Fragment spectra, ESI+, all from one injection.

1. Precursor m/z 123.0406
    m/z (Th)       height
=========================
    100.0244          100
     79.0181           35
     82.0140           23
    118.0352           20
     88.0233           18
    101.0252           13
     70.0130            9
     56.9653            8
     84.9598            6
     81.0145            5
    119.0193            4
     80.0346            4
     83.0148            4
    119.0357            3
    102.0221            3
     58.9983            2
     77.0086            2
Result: Likely magnesium adduct ion: MgC4H7N2O+. Retention 0.2 min.

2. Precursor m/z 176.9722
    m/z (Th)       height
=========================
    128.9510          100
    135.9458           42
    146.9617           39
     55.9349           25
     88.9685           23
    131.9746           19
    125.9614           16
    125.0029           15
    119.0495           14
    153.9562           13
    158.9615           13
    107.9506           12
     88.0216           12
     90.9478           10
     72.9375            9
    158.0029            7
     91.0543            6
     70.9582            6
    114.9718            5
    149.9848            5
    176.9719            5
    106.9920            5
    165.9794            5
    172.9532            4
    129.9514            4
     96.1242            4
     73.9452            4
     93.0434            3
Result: Likely inorganic or metal-containing ion. Retention 0.1 min.

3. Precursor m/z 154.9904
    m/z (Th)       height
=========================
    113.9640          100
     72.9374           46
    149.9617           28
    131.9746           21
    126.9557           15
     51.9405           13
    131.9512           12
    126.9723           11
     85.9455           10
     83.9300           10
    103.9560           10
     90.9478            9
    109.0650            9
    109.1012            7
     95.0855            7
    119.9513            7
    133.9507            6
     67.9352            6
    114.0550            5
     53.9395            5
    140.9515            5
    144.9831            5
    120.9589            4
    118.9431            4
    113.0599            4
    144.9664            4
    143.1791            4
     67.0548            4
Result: Likely inorganic or metal-containing ion. Retention 0.1 min.

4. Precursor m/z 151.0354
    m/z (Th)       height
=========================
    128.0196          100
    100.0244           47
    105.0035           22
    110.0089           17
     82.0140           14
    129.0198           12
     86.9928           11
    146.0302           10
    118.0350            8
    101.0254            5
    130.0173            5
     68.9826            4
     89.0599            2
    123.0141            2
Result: Likely magnesium adduct ion: MgC5H7N2O2+. Retention 0.1 min.

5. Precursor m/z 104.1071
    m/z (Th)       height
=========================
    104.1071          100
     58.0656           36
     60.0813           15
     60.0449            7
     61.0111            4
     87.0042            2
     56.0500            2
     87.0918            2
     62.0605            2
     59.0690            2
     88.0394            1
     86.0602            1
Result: [M]+ of C5H14NO, probably Choline, C[N+](C)(C)CCO. Class: Organonitrogen compounds. Retention 0.3 min.
Ranked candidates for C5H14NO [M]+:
- 0.89 Choline, C[N+](C)(C)CCO
- 0.11 something else
Annotated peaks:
- 56.0500 C3H6N+
- 58.0656 C3H8N+ dimethyliminium
- 60.0449 C2H6NO+
- 60.0813 C3H10N+ protonated trimethylamine
- 62.0605 C2H8NO+
- 104.1071 C5H14NO+ precursor

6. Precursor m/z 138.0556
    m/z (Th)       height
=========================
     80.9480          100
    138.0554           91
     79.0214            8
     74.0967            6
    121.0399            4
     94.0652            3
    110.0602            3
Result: Tentative composition C7H8NO2+. The call may need more than this one scan. Some main peaks are unassigned, so the spectrum may be mixed. Retention 0.3 min.

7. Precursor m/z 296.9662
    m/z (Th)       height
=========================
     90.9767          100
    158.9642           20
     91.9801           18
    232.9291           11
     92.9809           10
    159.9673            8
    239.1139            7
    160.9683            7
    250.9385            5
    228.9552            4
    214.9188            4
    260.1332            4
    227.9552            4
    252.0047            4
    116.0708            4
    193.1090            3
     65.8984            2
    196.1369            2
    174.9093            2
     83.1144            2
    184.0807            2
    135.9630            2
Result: Likely inorganic or metal-containing ion. Retention 0.2 min.

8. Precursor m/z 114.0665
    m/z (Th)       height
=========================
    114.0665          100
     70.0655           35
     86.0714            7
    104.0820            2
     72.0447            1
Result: Ion formula C4H8N3O+; adduct and structure open. Retention 0.3 min.

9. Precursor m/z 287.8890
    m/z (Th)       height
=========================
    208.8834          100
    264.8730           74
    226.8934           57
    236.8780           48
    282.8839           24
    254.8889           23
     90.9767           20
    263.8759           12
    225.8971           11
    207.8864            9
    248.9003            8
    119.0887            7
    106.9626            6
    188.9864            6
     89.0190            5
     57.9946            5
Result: Likely inorganic or metal-containing ion. Retention 0.2 min.

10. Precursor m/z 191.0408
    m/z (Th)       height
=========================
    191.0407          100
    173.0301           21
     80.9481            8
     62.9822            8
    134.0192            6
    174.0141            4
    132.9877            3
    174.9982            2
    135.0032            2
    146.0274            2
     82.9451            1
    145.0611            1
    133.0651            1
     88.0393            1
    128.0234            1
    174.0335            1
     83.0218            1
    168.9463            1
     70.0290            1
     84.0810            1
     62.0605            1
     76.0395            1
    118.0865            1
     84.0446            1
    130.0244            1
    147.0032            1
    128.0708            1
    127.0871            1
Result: Mass differences fit NH3 to 174.0141, H2O to 173.0301. Retention 0.3 min.

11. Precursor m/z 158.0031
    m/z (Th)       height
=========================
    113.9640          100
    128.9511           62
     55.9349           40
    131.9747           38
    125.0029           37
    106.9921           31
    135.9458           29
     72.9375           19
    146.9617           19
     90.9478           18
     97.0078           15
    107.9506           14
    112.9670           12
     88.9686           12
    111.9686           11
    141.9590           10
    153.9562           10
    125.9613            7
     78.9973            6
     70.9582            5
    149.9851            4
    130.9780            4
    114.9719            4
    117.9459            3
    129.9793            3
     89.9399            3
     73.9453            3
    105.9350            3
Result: Likely inorganic or metal-containing ion. Retention 0.2 min.

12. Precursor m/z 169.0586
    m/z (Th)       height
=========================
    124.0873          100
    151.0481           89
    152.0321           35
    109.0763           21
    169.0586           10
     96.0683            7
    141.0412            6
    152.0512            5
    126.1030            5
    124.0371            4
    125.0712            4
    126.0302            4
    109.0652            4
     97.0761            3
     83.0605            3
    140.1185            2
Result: Ion formula C5H10N2NaO3+; adduct and structure open. Class: Carboxylic acids and derivatives. Retention 0.3 min.
Annotated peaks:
- 151.0481 C5H8N2NaO2+
- 152.0321 C5H7NNaO3+
- 169.0586 C5H10N2NaO3+ precursor

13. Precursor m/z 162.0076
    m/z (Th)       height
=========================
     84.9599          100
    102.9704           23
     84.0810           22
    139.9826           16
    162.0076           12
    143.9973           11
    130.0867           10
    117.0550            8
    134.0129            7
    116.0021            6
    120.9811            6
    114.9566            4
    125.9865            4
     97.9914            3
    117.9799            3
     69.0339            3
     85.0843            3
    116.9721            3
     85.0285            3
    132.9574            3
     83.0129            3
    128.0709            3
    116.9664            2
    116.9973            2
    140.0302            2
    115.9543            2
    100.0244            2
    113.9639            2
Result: Likely inorganic or metal-containing ion. Retention 0.2 min.

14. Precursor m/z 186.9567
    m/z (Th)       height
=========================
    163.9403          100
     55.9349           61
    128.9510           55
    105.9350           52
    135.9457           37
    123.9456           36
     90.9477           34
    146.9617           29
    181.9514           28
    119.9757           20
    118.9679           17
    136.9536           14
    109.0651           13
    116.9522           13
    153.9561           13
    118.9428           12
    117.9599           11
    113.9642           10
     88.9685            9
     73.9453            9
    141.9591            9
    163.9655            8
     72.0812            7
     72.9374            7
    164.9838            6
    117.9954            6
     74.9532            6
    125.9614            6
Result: Likely inorganic or metal-containing ion. Retention 0.1 min.

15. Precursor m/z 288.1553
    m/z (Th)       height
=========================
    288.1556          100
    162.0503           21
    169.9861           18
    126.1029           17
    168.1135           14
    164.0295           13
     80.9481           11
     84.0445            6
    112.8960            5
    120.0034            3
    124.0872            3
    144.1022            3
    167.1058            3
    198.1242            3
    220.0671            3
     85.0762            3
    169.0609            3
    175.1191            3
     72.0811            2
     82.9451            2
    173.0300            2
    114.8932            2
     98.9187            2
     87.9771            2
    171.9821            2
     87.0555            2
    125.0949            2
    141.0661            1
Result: Mass differences fit C6H10O5 to 126.1029, C8H13NO5 to 85.0762. By mass alone: 169.0609 C7H9N2O3+, 168.1135 C8H14N3O+, 144.1022 C7H14NO2+, 141.0661 C6H9N2O2+, 126.1029 C6H12N3+, 124.0872 C6H10N3+, 87.0555 C3H7N2O+, 85.0762 C4H9N2+, 84.0445 C4H6NO+, 72.0811 C4H10N+. Retention 0.2 min.

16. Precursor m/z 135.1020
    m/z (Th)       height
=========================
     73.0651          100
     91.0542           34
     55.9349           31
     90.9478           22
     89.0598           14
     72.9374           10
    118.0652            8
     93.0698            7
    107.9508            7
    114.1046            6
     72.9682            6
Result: [M+H]+ of C6H14O3, probably 2-(2-Ethoxyethoxy)ethanol, CCOCCOCCO. Class: Organooxygen compounds. Retention 0.1 min.
Ranked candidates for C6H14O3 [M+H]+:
- 0.80 2-(2-Ethoxyethoxy)ethanol, CCOCCOCCO
- 0.20 something else
Annotated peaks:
- 73.0651 C4H9O+ (piece *CCOCC)
- 89.0598 C4H9O2+

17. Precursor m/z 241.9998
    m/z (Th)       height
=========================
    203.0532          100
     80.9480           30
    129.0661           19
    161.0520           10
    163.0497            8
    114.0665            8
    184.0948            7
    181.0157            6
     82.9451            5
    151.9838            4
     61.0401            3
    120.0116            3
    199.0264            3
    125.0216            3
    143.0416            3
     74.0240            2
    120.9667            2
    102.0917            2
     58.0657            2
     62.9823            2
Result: Likely inorganic or metal-containing ion. A better scan would help confirm this. Retention 0.2 min.

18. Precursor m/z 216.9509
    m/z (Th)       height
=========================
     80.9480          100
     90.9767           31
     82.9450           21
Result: Likely inorganic or metal-containing ion. Retention 0.2 min.

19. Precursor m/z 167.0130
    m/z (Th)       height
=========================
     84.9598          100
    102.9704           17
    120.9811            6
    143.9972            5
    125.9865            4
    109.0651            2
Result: Likely inorganic or metal-containing ion. Retention 0.1 min.

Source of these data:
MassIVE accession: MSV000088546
